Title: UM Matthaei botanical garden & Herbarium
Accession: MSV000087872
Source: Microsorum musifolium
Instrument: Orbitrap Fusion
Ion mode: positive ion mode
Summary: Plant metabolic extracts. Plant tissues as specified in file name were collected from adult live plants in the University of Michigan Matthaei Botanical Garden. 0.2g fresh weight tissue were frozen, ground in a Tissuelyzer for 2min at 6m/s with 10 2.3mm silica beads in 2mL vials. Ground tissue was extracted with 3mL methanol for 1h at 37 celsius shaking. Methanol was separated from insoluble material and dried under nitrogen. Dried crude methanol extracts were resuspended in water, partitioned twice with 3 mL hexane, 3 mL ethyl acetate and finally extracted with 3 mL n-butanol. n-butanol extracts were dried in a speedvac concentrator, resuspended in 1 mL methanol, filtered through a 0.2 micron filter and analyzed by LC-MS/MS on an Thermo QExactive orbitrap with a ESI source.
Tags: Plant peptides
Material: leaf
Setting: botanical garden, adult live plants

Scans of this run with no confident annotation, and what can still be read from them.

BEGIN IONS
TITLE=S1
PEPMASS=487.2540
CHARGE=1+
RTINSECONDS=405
69.0706 102 C5H9+
71.0498 63 C4H7O+
71.0863 122 C5H11+
95.0861 90 C7H11+
97.0288 105 C5H5O2+
107.0864 115 C8H11+
115.0392 64 C5H7O3+
121.1017 57 C9H13+
123.0445 122 C7H7O2+
127.0393 110 C6H7O3+
141.0547 524 C7H9O3+
149.1324 132 C11H17+
159.0653 561 C7H11O4+
167.1431 999 C11H19O+
179.1428 121 C12H19O+
187.1113 73 C13H15O+
257.1535 102 C17H21O2+
293.1748 66 C17H25O4+
END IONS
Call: Ion formula probably C24H39O10+.

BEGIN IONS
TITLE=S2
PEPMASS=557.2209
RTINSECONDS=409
100.1354 19
140.8862 16
149.9183 17
195.0631 41 C8H12NaO4+
213.0728 18 C8H14NaO5+
281.0994 102 C12H18NaO6+
299.1109 101 C12H20NaO7+
330.0395 18
367.1379 115
385.1445 90
453.1725 95 C20H30NaO10+
471.1810 88
557.2199 999 precursor
END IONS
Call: Likely CC(O)CC(=O)OC(C)CC(=O)OC(C)CC(=O)OC(C)CC(=O)OC(C)CC(=O)OC(C)CC(=O)O (C24H38O13, [M+Na]+). Likely class: Carboxylic acids and derivatives.
Chance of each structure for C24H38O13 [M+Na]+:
- CC(O)CC(=O)OC(C)CC(=O)OC(C)CC(=O)OC(C)CC(=O)OC(C)CC(=O)OC(C)CC(=O)O, p=0.79
- not listed, p=0.21

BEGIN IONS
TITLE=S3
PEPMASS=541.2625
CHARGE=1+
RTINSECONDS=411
52.9958 20
75.1046 25
106.9310 26
140.9159 26
271.0785 108 C10H16NaO7+
299.9499 24
337.6808 42
337.7150 47
369.1898 62
375.8210 32
389.1382 45
423.2000 64
465.2460 999 C23H38NaO8+ (C2H4O3 lost)
541.2612 265 precursor
END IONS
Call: Ion C25H42NaO11+, likely [M+Na]+ of C25H42O11; structure open.

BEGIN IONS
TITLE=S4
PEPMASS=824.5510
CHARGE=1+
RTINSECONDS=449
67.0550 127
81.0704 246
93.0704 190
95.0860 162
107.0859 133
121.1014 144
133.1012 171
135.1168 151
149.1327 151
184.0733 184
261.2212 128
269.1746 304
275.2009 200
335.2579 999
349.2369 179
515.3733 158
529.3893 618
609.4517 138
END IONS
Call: Low-mass fragments fit 149.1327 C11H17+, 135.1168 C10H15+, 133.1012 C10H13+, 121.1014 C9H13+, 107.0859 C8H11+, 95.0860 C7H11+, 93.0704 C7H9+, 81.0704 C6H9+. No formula scored well. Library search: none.

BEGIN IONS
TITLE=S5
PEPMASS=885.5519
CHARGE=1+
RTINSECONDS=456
69.0700 14
519.2378 24
547.2339 964 C33H31N4O4+
575.2295 19
579.2595 125 C34H35N4O5+
593.2763 12
606.2466 237 C35H34N4O6+•
607.2548 999 C35H35N4O6+
857.5576 54 C54H73N4O5+ (CO lost)
885.5517 131 precursor
END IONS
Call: Tentatively Pheophytin-b, C=Cc1c(C)c2cc3nc(c4c5[nH]c(cc6nc(cc1[nH]2)C(C=O)=C6CC)c(C)c5C(=O)C4C(=O)OC)C(CCC(=O)OCC=C(C)CCCC(C)CCCC(C)CCCC(C)C)C3C or a related isomer (C55H72N4O6, [M+H]+).
Chance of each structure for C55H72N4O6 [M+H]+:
- Pheophytin-b, C=Cc1c(C)c2cc3nc(c4c5[nH]c(cc6nc(cc1[nH]2)C(C=O)=C6CC)c(C)c5C(=O)C4C(=O)OC)C(CCC(=O)OCC=C(C)CCCC(C)CCCC(C)CCCC(C)C)C3C, p=0.67
- not listed, p=0.33

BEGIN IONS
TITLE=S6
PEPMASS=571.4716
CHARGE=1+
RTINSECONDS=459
55.0550 175 C4H7+
57.0707 162 C4H9+
67.0549 163 C5H7+
69.0706 314 C5H9+
71.0862 116 C5H11+
79.0548 158 C6H7+
81.0704 250 C6H9+
83.0861 394 C6H11+
93.0703 236 C7H9+
95.0859 253 C7H11+
97.1016 388 C7H13+
107.0858 177 C8H11+
109.1014 122 C8H13+
111.1171 162 C8H15+
119.0857 86 C9H11+
121.1014 251 C9H13+
135.1169 164 C10H15+
571.4720 999 precursor
END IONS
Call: Ion formula probably C37H63O4+.

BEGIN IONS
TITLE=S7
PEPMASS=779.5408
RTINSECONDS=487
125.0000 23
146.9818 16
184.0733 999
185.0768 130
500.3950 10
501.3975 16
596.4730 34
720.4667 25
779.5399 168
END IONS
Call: Likely the lipid PC 36:6 (C44H76NO8P, [M+H]+). What was isolated is the M+1 isotope of that ion.

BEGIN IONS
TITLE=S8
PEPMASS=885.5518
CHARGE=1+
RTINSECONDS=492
69.0701 13
83.0856 14
519.2408 19
533.2518 17
547.2339 991 C33H31N4O4+
575.2297 15
579.2603 126 C34H35N4O5+
593.2739 26
606.2471 251 C35H34N4O6+•
607.2549 999 C35H35N4O6+
857.5611 53 C54H73N4O5+ (CO lost)
867.5395 13
885.5515 132 precursor
END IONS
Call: Tentatively Pheophytin-b, C=Cc1c(C)c2cc3nc(c4c5[nH]c(cc6nc(cc1[nH]2)C(C=O)=C6CC)c(C)c5C(=O)C4C(=O)OC)C(CCC(=O)OCC=C(C)CCCC(C)CCCC(C)CCCC(C)C)C3C or a related isomer (C55H72N4O6, [M+H]+).
Chance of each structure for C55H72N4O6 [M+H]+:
- Pheophytin-b, C=Cc1c(C)c2cc3nc(c4c5[nH]c(cc6nc(cc1[nH]2)C(C=O)=C6CC)c(C)c5C(=O)C4C(=O)OC)C(CCC(=O)OCC=C(C)CCCC(C)CCCC(C)CCCC(C)C)C3C, p=0.67
- not listed, p=0.33

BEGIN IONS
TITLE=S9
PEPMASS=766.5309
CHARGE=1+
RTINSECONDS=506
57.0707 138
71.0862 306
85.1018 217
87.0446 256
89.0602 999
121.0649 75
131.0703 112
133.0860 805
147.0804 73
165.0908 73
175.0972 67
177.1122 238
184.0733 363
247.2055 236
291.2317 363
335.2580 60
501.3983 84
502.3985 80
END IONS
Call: Low-mass fragments fit 133.0860 C6H13O3+, 131.0703 C6H11O3+, 121.0649 C8H9O+, 89.0602 C4H9O2+, 87.0446 C4H7O2+, 85.1018 C6H13+, 71.0862 C5H11+. Often a marker: 133.0860 (polyethylene glycol unit), 89.0602 (polyethylene glycol unit); isomers are possible. No formula scored well. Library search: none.

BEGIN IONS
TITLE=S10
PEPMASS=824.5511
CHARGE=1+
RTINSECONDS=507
67.0550 264 C5H7+
81.0705 416 C6H9+
91.0547 183 C7H7+
93.0703 317 C7H9+
95.0860 399 C7H11+
107.0857 242 C8H11+
109.1014 206 C8H13+
119.0857 249 C9H11+
121.1014 323 C9H13+
133.1013 260 C10H13+
135.1170 208 C10H15+
147.1168 241 C11H15+
159.1169 258 C12H15+
184.0735 214 C9H12O4+•
259.2054 456 C18H27O+
333.2421 424 C21H33O3+
335.2579 999 C21H35O3+
611.4673 182 C39H63O5+
END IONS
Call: Ion formula probably C45H78NO12+. This ion alone may not settle the call.

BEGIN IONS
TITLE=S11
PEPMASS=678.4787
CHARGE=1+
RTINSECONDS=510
57.0707 123 C4H9+
71.0862 313 C5H11+
85.1018 176 C6H13+
87.0445 217 C4H7O2+
89.0602 999 C4H9O2+
107.0709 50 C4H11O3+
121.0650 115 C8H9O+
131.0703 90 C6H11O3+
133.0860 813 C6H13O3+
147.0809 66 C10H11O+
165.0910 92 C10H13O2+
177.1122 231 C8H17O4+
209.1174 57 C12H17O3+
211.1336 47 C12H19O3+
247.2056 219 C17H27O+
291.2314 395 C19H31O2+
335.2572 51 C21H35O3+
661.4525 56 C35H65O11+ (NH3 lost)
END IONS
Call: Tentatively CC(C)CCCCCCc1ccc(OCCOCCOCCOCCOCCOCCOCCOCCOCCOCCO)cc1 or a related isomer (C35H64O11, [M+NH4]+). Likely class: Phenol ethers.
Chance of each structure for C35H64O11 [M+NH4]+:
- CCCCCCCCCc1ccc(OCCOCCOCCOCCOCCOCCOCCOCCOCCOCCO)cc1, p=0.29
- CCCCCCC(C)(C)c1ccc(OCCOCCOCCOCCOCCOCCOCCOCCOCCOCCO)cc1, p=0.14
- CC(C)C(C)CC(C)(C)c1ccc(OCCOCCOCCOCCOCCOCCOCCOCCOCCOCCO)cc1, p=0.06
- CC(C)CCCCCCc1ccc(OCCOCCOCCOCCOCCOCCOCCOCCOCCOCCO)cc1, p=0.03
- not listed, p=0.48

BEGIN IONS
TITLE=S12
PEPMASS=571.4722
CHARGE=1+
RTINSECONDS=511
55.0551 188 C4H7+
57.0707 135 C4H9+
67.0549 176 C5H7+
69.0706 334 C5H9+
71.0863 83 C5H11+
79.0547 127 C6H7+
81.0705 230 C6H9+
83.0861 377 C6H11+
93.0702 230 C7H9+
95.0860 212 C7H11+
97.1016 335 C7H13+
107.0859 169 C8H11+
109.1013 127 C8H13+
111.1171 190 C8H15+
119.0861 85 C9H11+
121.1014 233 C9H13+
135.1166 159 C10H15+
571.4725 999 precursor
END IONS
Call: Ion formula probably C37H63O4+.
